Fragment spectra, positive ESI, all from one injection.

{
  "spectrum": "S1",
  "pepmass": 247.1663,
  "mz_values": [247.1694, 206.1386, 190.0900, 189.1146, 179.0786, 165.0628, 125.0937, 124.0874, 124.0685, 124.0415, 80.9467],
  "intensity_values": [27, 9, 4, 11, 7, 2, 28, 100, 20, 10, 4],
  "ann": ["C12H19N6+ (precursor)", "C10H16N5+ (C2H3N lost)", "", "C10H13N4+ (C2H6N2 lost)", "", "", "", "C6H10N3+", "", "", ""]
}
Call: Ion formula probably C12H19N6+. A better scan would help confirm this. tR 9.9 min.

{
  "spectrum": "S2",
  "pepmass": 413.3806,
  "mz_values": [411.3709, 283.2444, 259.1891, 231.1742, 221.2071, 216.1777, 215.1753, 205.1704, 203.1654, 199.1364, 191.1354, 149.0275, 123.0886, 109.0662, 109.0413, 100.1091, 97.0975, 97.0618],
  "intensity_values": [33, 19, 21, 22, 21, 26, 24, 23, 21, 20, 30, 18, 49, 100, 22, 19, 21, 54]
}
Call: Ion formula probably C29H49O+. A better scan would help confirm this. tR 9.8 min.

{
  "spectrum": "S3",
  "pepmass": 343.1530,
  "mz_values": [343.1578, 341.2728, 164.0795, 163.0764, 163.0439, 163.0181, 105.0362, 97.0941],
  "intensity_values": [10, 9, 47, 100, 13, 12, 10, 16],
  "ann": ["C20H23O5+ (precursor)", "", "", "C10H11O2+", "", "", "", ""]
}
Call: Ion C20H23O5+, likely [M+H]+ of C20H22O5; structure open. A better scan would help confirm this. tR 9.8 min.
Structure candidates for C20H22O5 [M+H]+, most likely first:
  Di(propylene glycol) dibenzoate, CC(COCC(C)OC(=O)c1ccccc1)OC(=O)c1ccccc1 (0.42)
  none of these (0.58)

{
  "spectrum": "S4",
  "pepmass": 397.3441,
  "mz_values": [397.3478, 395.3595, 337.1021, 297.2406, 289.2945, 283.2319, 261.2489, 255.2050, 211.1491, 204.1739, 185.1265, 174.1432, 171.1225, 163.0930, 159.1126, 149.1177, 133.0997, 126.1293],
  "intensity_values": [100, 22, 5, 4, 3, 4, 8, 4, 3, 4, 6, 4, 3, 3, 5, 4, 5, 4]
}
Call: Ion formula probably C28H45O+. A better scan would help confirm this. tR 9.4 min.

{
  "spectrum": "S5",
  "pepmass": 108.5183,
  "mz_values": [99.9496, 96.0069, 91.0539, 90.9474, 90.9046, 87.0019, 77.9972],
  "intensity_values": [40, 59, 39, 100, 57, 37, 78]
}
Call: Reads as inorganic or metal-containing ion. A better scan would help confirm this. tR 10.0 min.

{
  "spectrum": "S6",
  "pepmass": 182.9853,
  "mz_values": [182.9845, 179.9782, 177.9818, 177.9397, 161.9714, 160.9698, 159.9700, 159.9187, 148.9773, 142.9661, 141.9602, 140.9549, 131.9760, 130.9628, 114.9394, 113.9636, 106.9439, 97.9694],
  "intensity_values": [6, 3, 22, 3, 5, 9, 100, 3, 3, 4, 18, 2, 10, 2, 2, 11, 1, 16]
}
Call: Reads as inorganic or metal-containing ion. tR 10.0 min.

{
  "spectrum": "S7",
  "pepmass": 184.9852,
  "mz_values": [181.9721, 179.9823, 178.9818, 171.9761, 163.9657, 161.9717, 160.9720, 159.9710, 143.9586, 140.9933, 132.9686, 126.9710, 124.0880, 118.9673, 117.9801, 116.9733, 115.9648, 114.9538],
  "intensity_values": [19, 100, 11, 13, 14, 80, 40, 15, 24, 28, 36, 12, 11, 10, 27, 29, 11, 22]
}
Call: Reads as inorganic or metal-containing ion. A better scan would help confirm this. tR 10.0 min.

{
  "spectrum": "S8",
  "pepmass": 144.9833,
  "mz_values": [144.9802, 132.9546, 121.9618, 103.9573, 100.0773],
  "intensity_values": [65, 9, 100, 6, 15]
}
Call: Reads as chromium adduct ion (CrC2H7NO3+). tR 9.9 min.

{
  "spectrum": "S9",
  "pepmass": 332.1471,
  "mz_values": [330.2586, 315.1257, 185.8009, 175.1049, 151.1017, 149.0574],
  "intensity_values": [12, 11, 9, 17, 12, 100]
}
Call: The ion is C18H22NO5+. A better scan would help confirm this. Much of the strong signal is not assigned to this ion. tR 9.5 min.

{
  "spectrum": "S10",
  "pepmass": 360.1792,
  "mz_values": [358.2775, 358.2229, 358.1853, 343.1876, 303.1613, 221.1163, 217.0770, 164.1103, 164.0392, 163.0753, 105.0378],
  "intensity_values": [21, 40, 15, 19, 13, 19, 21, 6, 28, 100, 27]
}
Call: Ion formula probably C20H26NO5+. Much of the strong signal is not assigned to this ion. tR 9.9 min.

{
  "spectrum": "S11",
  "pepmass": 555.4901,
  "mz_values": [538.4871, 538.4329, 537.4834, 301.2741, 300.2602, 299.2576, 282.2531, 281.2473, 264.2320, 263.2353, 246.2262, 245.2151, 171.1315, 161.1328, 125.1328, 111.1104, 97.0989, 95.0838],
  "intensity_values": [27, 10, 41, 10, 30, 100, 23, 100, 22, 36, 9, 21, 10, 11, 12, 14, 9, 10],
  "ann": ["", "", "C34H65O4+ (H2O lost)", "C18H37O3+", "", "C18H35O3+", "", "C18H33O2+", "", "C18H31O+", "", "", "", "C12H17+", "C9H17+", "", "", "C7H11+"]
}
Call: The ion is C34H67O5+. A better scan would help confirm this. tR 9.4 min.

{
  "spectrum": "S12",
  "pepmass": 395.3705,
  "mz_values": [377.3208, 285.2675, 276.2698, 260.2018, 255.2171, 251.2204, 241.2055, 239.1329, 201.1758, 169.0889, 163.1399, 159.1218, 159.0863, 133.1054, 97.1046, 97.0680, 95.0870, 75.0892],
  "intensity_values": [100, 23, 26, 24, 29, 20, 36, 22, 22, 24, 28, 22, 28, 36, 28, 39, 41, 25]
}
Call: Low-mass fragments fit 95.0870 C7H11+. Formula: undetermined. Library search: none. tR 9.4 min.

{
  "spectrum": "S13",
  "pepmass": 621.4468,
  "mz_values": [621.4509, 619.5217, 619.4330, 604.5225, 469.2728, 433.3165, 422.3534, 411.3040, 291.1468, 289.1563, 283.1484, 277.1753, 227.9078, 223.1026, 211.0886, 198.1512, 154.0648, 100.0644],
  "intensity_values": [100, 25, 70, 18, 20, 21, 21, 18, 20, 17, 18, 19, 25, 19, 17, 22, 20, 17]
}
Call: Ion formula probably C38H62NaO5+. Another ion of the same compound would help confirm this. tR 9.2 min.

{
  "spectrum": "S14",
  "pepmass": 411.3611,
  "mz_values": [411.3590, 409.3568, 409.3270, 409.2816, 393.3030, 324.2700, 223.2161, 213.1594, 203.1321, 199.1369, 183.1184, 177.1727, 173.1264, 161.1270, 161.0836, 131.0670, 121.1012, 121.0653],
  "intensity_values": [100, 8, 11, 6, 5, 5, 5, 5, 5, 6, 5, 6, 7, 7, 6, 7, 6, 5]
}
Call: Ion formula probably C29H47O+. Another ion of the same compound would help confirm this. tR 9.1 min.

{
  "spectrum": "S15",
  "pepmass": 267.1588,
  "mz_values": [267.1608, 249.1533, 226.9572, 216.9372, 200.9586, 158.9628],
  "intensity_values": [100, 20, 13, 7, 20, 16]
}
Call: Ion formula probably C15H23O4+. A better scan would help confirm this. tR 9.9 min.

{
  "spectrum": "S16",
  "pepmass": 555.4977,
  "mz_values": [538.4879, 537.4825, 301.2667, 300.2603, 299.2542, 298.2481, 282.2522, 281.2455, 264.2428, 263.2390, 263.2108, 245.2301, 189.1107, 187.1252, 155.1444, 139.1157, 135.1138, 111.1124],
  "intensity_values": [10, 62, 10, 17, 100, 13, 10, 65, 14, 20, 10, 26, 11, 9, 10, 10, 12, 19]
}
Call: The ion is C34H67O5+. Much of the strong signal is not assigned to this ion. tR 9.4 min.

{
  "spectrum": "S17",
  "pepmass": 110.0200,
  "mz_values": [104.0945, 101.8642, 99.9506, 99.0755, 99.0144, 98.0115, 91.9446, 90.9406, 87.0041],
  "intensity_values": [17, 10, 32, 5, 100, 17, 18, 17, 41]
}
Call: Reads as magnesium adduct ion (MgC2H7O2Na+). A better scan would help confirm this. tR 10.0 min.

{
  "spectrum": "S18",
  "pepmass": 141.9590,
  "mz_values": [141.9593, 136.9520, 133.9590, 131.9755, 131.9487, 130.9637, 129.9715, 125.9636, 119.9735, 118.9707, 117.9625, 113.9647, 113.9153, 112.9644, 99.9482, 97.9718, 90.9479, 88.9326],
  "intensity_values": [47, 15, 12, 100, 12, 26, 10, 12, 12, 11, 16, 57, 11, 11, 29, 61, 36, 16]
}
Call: Reads as inorganic or metal-containing ion. A better scan would help confirm this. tR 10.0 min.

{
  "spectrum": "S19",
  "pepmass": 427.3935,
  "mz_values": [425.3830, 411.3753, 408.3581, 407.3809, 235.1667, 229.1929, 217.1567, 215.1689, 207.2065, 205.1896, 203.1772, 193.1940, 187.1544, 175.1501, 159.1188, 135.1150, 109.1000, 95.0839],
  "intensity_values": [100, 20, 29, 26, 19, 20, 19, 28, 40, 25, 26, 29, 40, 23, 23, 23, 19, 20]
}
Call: Ion formula probably C30H51O+. Much of the strong signal is not assigned to this ion. tR 9.3 min.

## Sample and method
Source given for the study: environmental samples
Instrument: maXis
Setting: semi-arid steppe facility
Material: soil swab near human cadaver
Method: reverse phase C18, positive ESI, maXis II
Treatment: cadaver decomposition
Study: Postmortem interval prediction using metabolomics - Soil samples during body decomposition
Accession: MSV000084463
